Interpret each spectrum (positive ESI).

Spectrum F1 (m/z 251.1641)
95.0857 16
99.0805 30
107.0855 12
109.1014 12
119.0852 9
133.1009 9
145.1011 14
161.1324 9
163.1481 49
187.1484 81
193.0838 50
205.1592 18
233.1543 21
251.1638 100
C15H23O3+; most likely C15H22O3 as [M+H]+. No structure assigned. Retention time: 6.4 min.
Annotated peaks: 95.0857 C7H11+; 99.0805 C6H11O+; 107.0855 C8H11+; 109.1014 C8H13+; 119.0852 C9H11+; 133.1009 C10H13+; 145.1011 C11H13+; 161.1324 C12H17+; 163.1481 C12H19+; 187.1484 C14H19+; 205.1592 C14H21O+; 233.1543 C15H21O2+; 251.1638 precursor

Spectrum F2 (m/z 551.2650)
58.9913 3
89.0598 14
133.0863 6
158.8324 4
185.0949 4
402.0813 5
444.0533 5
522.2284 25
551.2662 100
Low-mass fragments fit 133.0863 C6H13O3+, 89.0598 C4H9O2+. Possible markers: 133.0863 (polyethylene glycol unit), 89.0598 (polyethylene glycol unit). Retention time: 6.9 min.

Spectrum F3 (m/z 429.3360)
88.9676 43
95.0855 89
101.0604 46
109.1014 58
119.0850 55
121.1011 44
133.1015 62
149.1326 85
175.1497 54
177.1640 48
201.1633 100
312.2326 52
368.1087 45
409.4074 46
Tentative composition C28H45O3+. Retention time: 4.7 min.
Annotated peaks: 95.0855 C7H11+; 101.0604 C5H9O2+; 109.1014 C8H13+; 119.0850 C9H11+; 121.1011 C9H13+; 133.1015 C10H13+; 149.1326 C11H17+; 177.1640 C13H21+; 201.1633 C15H21+

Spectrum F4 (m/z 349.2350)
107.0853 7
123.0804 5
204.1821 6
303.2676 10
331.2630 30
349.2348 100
Low-mass fragments fit 123.0804 C8H11O+, 107.0853 C8H11+. Retention time: 5.9 min.

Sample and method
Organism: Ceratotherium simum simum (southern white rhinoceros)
Instrument: Q Exactive
Sex: female
Latitude and longitude as deposited: 32.88 N, 117.23 W
Extract: methanol-water (1:1)
Material: feces
Method: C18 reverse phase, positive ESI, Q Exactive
Health: healthy
Setting: zoo
Dataset: SD Zoo - Rhino fecal samples 2019
Repository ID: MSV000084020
